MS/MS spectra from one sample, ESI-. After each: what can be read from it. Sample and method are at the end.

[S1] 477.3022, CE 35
96.959 16 HO4S-
192.187 4
193.114 5
223.867 6
264.833 5
409.341 4
477.303 100 precursor
Call: Tentative composition C28H45O4S-. This ion alone may not settle the call. The spectrum may be mixed. Elutes at 2.7 min.

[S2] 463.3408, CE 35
68.904 5
72.105 6
109.913 5
136.052 8
166.132 5
201.862 6
258.018 6
404.912 5
419.351 100 C27H47O3- loss of CO2
Call: Tentative composition C28H47O5-. Elutes at 2.7 min.

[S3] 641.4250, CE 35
267.214 100 C17H31S-
311.203 89
313.220 23 C18H33O2S-
327.199 31 C18H31O3S-
329.214 35
345.192 21 C18H33O2S2-
463.271 43
505.319 30
595.368 32
641.425 70 precursor
Call: Tentative composition C36H65O5S2-. Elutes at 2.7 min.

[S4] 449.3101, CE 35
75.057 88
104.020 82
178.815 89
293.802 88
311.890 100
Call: Tentative composition C27H45O3S-. This ion alone may not settle the call. Much of the strong signal is not assigned to this ion. Elutes at 2.7 min.

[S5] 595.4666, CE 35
186.928 4
254.915 3
365.352 7 C23H45N2O-
367.331 6 C22H43N2O2-
381.346 20 C23H45N2O2-
409.340 45 C24H45N2O3-
467.346 77 C26H47N2O5-
511.745 4
559.480 4
595.466 100 precursor
Call: Tentative composition C34H63N2O6-. Elutes at 2.7 min.

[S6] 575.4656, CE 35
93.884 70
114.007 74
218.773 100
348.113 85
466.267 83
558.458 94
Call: Tentative composition C36H63O5-. This scan alone may not settle the call. Much of the strong signal is not assigned to this ion. Elutes at 2.7 min.

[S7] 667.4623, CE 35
130.087 8 C6H12NO2-
158.975 5
226.216 6 C14H28NO-
298.248 6 C16H32N3O2-
378.311 37 C22H40N3O2-
396.322 30
426.331 16 C23H44N3O4-
474.766 5
534.359 6 C34H48NO4-
621.457 100 C34H61N4O6- loss of CH2O2
Call: Tentative composition C35H63N4O8-. Elutes at 2.7 min.

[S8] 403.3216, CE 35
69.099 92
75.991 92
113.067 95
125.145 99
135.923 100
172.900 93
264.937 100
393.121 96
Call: Tentative composition C26H43O3-. This ion alone may not settle the call. Much of the strong signal is not assigned to this ion. The spectrum may be mixed. Elutes at 2.8 min.

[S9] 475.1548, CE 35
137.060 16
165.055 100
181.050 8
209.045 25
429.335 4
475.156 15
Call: Not annotated. The spectrum may be mixed. Elutes at 2.8 min.

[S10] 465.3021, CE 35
96.959 23 HO4S-
260.872 3
318.237 1
465.302 100 precursor
Call: [M-H]- of C27H46O4S; a weak lead is cholesterol sulfate, CC(C)CCCC(C)C1CCC2C3CC=C4CC(OS(=O)(=O)O)CCC4(C)C3CCC12C or something close to it. Elutes at 2.8 min.
Chance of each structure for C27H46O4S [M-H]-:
- cholesterol sulfate, CC(C)CCCC(C)C1CCC2C3CC=C4CC(OS(=O)(=O)O)CCC4(C)C3CCC12C (0.47)
- CC(CCC(C)(C)C)C1CCC2C3CC=C4CC(OS(=O)(=O)O)CCC4(C)C3CCC12C (0.04)
- CC(C)CCCC(C)C1CC2C3CC=C4CC(OS(=O)(=O)O)CCC4(C)C3CCC2(C)C1 (0.03)
- none of these (0.46)

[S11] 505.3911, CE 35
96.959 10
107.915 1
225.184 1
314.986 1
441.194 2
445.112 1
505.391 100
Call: Candidate ion formulas, none certain: C28H57O5S- (51% of fragment height). Elutes at 2.8 min.

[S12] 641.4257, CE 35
267.214 100 C17H31S-
311.203 92
327.198 43
329.214 44
345.191 24
456.355 63
463.272 87
505.319 57
595.369 78
641.424 57 precursor
Call: Tentative composition C36H65O5S2-. Elutes at 2.8 min.

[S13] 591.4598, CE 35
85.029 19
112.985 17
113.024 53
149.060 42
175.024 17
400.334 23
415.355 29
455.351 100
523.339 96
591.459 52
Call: The ion is C36H63O6-. This scan alone may not settle the call. The spectrum may be mixed. Elutes at 2.8 min.

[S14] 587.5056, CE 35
134.825 5
169.861 5
228.817 5
237.117 5
255.232 100 C16H31O2-
268.192 4
269.130 5
451.320 9
519.308 5
541.353 9
Call: Tentative composition C38H67O4-. This scan alone may not settle the call. Elutes at 2.9 min.

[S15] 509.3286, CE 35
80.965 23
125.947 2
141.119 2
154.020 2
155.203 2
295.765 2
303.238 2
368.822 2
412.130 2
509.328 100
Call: Tentative composition C30H46NaO5-. This ion alone may not settle the call. Elutes at 2.9 min.

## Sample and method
Sample origin: Homo sapiens
Mass spectrometer: Obitrap ID-X Tribrid
Study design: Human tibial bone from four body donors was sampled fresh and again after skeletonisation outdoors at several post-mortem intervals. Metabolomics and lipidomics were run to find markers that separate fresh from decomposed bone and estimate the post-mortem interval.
Clinical group: deceased body donor
Decomposition stage: Skeletonised
Time: 219 days post-mortem
Material: tibial bone
Method: HILIC, negative ESI, metabolomics
Data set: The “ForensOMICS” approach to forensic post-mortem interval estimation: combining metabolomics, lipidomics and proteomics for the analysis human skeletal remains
